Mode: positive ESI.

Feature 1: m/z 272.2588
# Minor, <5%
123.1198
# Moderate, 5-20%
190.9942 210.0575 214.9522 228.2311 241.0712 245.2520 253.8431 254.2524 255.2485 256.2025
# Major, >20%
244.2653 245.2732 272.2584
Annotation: Composition C16H34NO2+; not identified further. Elutes at 472 s.

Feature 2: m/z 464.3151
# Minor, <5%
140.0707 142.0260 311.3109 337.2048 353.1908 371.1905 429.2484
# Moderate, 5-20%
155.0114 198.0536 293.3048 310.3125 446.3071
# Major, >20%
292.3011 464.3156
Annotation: Likely the lipid LPE O-18:2 (C23H46NO6P, [M+H]+). Estimated probability 0.74. Elutes at 461 s.
Peak formulas, by exact mass: 464.3156 C23H47NO6P+ (precursor); 310.3125 C20H40NO+; 292.3011 C20H38N+; 198.0536 C5H13NO5P+; 155.0114 C3H8O5P+; 142.0260 C2H9NO4P+; 140.0707 C7H10NO2+

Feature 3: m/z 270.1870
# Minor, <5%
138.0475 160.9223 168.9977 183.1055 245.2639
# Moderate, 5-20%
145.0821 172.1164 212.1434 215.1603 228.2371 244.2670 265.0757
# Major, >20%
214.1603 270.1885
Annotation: Formula candidates: C18H24NO+ (score 0.28, explains 28%). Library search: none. Elutes at 476 s.

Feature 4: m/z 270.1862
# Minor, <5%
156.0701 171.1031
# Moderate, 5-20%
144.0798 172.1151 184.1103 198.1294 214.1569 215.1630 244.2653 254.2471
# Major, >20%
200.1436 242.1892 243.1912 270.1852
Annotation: Tentative composition C18H24NO+. A better scan would help confirm this. Elutes at 466 s.

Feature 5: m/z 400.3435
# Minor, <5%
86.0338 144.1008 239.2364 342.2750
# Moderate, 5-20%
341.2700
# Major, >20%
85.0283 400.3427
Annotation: Composition C23H46NO4+; not identified further. Class: Fatty Acyls. A better scan would help confirm this. Estimated probability 0.98. Elutes at 460 s.
Peak formulas, by exact mass: 400.3427 C23H46NO4+ (precursor); 341.2700 C20H37O4+; 85.0283 C4H5O2+

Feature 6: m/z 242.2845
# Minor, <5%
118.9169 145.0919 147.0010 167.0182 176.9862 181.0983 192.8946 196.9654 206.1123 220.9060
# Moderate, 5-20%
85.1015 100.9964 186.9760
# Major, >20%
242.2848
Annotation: Composition C16H36N+; not identified further. Elutes at 475 s.

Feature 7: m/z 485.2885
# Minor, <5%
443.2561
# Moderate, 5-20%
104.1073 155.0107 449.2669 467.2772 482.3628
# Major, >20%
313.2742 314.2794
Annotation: A weak lead: LPG 16:0, C22H45O9P, [M+H]+. A better scan would help confirm this. Estimated probability 0.69. Elutes at 457 s.
Peak formulas, by exact mass: 467.2772 C22H44O8P+; 449.2669 C22H42O7P+; 313.2742 C19H37O3+; 155.0107 C3H8O5P+

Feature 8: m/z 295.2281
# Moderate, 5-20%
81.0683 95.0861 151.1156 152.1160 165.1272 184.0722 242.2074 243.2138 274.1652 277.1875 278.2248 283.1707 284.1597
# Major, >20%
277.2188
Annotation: Tentative composition C18H31O3+. Elutes at 462 s.

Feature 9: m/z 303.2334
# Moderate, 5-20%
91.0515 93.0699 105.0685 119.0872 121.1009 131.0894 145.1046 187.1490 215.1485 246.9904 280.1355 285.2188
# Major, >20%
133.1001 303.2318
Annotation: Tentative composition C20H31O2+. Elutes at 455 s.

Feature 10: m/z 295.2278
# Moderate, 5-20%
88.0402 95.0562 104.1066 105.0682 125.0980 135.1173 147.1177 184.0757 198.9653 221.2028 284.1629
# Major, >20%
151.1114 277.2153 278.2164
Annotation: Tentative composition C18H31O3+. Elutes at 463 s.

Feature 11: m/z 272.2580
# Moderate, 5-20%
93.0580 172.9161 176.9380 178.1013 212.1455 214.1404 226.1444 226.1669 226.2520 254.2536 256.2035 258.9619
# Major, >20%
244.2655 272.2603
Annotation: Composition C16H34NO2+; not identified further. A better scan would help confirm this. Elutes at 475 s.

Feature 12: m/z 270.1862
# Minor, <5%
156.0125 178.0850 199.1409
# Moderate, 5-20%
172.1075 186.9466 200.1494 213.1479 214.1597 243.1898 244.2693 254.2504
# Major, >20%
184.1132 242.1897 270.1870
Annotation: Tentative composition C18H24NO+. A better scan would help confirm this. Elutes at 468 s.

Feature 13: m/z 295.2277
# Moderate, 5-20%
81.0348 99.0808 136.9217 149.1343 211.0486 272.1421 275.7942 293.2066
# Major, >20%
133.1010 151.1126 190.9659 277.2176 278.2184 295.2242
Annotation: Composition C18H31O3+; not identified further. Elutes at 456 s.

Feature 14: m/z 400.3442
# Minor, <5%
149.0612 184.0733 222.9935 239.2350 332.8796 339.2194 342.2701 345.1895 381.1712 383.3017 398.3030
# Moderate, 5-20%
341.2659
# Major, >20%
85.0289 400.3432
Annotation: Tentative composition C23H46NO4+. Estimated probability 0.80. Elutes at 458 s.
Peak formulas, by exact mass: 400.3432 C23H46NO4+ (precursor); 85.0289 C4H5O2+

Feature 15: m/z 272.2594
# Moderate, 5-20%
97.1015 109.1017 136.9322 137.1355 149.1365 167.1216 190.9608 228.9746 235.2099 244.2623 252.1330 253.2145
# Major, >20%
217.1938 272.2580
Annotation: Composition C16H34NO2+; not identified further. Elutes at 458 s.

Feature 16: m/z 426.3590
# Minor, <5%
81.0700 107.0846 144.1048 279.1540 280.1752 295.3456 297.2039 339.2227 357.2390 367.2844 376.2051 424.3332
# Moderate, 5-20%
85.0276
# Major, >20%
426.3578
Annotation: Composition C25H48NO4+; not identified further. Elutes at 475 s.

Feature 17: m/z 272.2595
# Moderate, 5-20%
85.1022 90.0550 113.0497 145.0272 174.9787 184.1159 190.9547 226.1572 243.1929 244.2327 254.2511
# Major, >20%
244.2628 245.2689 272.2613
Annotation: Low-mass fragments fit 90.0550 C3H8NO2+, 85.1022 C6H13+. Formula: undetermined. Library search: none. Elutes at 470 s.

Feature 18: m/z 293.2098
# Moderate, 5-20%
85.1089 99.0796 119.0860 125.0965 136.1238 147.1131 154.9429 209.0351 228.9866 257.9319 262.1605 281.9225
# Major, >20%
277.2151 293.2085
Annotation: Low-mass fragments fit 125.0965 C8H13O+, 119.0860 C9H11+. Formula: undetermined. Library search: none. Elutes at 461 s.

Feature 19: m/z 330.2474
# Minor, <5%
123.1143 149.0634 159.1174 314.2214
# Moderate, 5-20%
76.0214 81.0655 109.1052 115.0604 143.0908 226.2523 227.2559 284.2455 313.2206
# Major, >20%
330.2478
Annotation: Tentative composition C18H36NO2S+. A better scan would help confirm this. Elutes at 465 s.

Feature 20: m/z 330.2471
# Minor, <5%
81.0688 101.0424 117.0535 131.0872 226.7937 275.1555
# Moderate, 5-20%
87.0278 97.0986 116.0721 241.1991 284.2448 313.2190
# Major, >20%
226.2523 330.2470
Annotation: Composition C18H36NO2S+; not identified further. A better scan would help confirm this. Elutes at 466 s.

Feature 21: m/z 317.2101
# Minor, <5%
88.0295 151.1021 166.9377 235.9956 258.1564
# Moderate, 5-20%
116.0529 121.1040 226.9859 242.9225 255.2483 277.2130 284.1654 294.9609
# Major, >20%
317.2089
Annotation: Composition C18H30NaO3+; not identified further. Another ion of the same compound would help confirm this. Elutes at 455 s.

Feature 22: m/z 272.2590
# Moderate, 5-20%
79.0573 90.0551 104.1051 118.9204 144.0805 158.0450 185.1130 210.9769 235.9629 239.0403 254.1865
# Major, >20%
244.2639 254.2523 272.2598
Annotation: Composition C16H34NO2+; not identified further. Elutes at 463 s.

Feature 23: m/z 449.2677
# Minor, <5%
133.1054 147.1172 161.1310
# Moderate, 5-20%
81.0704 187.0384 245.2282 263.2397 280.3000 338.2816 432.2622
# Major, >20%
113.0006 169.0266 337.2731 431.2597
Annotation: Composition C22H42O7P+; not identified further. Estimated probability 0.99. Elutes at 471 s.
Peak formulas, by exact mass: 245.2282 C18H29+; 169.0266 C4H10O5P+; 147.1172 C11H15+; 113.0006 CH6O4P+; 81.0704 C6H9+

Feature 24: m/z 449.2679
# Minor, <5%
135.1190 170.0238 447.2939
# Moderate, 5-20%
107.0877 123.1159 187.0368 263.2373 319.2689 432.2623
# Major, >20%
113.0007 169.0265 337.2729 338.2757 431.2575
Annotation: [M+H]+ of C22H41O7P; a weak lead is CCCCCC=CCC=CCCCCCCCC(=O)OCC(O)COP(=O)(O)OC or something close to it. Class: Glycerophospholipids. Estimated probability 0.55. Elutes at 470 s.
Ranked candidates for C22H41O7P [M+H]+: 0.55 CCCCCC=CCC=CCCCCCCCC(=O)OCC(O)COP(=O)(O)OC; 0.04 CCCCCC=CCC=CCCCCCCCC(=O)OC(CO)COP(=O)(O)OC (in silico); 0.41 something else
Peak formulas, by exact mass: 431.2575 C22H40O6P+; 263.2373 C18H31O+; 187.0368 C4H12O6P+; 169.0265 C4H10O5P+; 113.0007 CH6O4P+

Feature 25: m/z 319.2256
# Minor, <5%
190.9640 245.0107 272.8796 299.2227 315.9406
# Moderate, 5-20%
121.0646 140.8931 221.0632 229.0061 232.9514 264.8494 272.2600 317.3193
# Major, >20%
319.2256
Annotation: Composition C18H32NaO3+; not identified further. Another ion of the same compound would help confirm this. Elutes at 470 s.

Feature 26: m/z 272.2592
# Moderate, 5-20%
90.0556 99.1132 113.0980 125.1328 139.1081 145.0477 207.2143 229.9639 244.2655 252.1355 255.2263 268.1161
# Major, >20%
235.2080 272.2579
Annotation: Composition C16H34NO2+; not identified further. Elutes at 459 s.

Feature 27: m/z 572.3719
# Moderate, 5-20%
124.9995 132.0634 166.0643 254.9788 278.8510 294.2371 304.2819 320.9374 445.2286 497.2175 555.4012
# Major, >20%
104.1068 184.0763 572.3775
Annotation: Low-mass fragments fit 104.1068 C5H14NO+. Often a marker: 104.1068 (choline); isomers are possible. Formula: undetermined. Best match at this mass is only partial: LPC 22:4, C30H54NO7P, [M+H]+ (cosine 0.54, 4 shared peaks). Elutes at 462 s.

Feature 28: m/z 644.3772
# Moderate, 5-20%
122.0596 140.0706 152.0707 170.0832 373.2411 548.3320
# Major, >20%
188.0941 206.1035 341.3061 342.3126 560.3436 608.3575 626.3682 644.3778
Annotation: Ion C29H59NO12P+, likely [M+H]+ of C29H58NO12P; structure open. Estimated probability 0.90. Elutes at 466 s.
Ranked candidates for C29H58NO12P [M+H]+: 0.32 CCCCCCCCCCCCCCCCCC(=O)OCC(O)COP(=O)(O)OCCNCC1(O)OCC(O)C(O)C1O; 0.17 CCCCCCCCCCCCCCCCCC(=O)OC(CO)COP(=O)(O)OCCNCC1(O)OCC(O)C(O)C1O; 0.51 something else
Peak formulas, by exact mass: 644.3778 C29H59NO12P+ (precursor); 626.3682 C29H57NO11P+; 608.3575 C29H55NO10P+; 341.3061 C21H41O3+; 206.1035 C8H16NO5+; 152.0707 C8H10NO2+; 140.0706 C7H10NO2+; 122.0596 C7H8NO+

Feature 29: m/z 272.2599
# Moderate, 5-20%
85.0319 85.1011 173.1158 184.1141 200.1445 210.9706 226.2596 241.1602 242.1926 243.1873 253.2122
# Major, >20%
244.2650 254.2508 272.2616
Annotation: Neutral losses: CO to 244.2650. Low-mass fragments fit 85.1011 C6H13+. Formula: undetermined. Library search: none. Elutes at 469 s.

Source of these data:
Mass spectrometer: maXis
Sample metadata: run type: pooled QC
Study: CalTech murine model autism study
Keywords: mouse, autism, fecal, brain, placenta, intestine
